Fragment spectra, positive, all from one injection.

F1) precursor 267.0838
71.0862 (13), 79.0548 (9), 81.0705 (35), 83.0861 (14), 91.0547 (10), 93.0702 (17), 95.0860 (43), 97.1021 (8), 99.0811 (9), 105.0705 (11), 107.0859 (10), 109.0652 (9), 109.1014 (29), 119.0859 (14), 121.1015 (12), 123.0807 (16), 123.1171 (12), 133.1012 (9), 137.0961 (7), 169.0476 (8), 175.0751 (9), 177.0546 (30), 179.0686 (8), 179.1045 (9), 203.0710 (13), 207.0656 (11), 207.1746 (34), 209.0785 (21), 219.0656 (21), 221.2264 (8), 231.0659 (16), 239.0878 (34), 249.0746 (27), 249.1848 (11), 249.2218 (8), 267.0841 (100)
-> Neutral losses: H2O to 249.0746. Low-mass fragments fit 137.0961 C9H13O+, 123.0807 C8H11O+, 109.1014 C8H13+, 109.0652 C7H9O+, 107.0859 C8H11+, 105.0705 C8H9+, 99.0811 C6H11O+, 95.0860 C7H11+, 93.0702 C7H9+, 91.0547 C7H7+, 83.0861 C6H11+, 81.0705 C6H9+, 79.0548 C6H7+, 71.0862 C5H11+. Often a marker: 91.0547 (benzyl or tropylium); isomers are possible. Formula: undetermined. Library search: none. It comes off at 12.8 min.

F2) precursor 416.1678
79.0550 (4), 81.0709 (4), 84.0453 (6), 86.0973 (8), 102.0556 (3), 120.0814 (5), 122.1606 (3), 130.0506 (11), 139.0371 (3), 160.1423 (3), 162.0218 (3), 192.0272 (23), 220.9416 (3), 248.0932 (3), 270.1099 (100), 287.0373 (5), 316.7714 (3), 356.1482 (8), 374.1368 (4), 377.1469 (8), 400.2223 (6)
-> Neutral losses: C6H10O4 to 270.1099. Low-mass fragments fit 130.0506 C5H8NO3+, 120.0814 C8H10N+. Tentative formulas, best first: C20H27NNaO7+ (score 0.15, explains 55%). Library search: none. It comes off at 12.8 min.

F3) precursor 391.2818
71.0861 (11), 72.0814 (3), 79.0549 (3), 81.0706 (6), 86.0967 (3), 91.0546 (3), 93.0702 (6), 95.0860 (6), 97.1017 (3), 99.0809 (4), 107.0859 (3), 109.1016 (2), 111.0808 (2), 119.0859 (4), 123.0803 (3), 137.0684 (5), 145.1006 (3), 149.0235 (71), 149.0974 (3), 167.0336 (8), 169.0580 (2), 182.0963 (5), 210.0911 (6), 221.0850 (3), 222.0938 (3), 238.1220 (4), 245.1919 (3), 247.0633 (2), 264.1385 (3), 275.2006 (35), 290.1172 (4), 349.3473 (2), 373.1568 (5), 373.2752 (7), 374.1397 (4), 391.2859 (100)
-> Low-mass fragments fit 119.0859 C9H11+, 99.0809 C6H11O+, 95.0860 C7H11+, 93.0702 C7H9+, 81.0706 C6H9+, 71.0861 C5H11+. Formula: undetermined. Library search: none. It comes off at 12.8 min.

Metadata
Sample origin: Streptomyces pratensis
Acquired on: Q Exactive
Genotype: wild type
Medium: SY
Extract: PBS
Data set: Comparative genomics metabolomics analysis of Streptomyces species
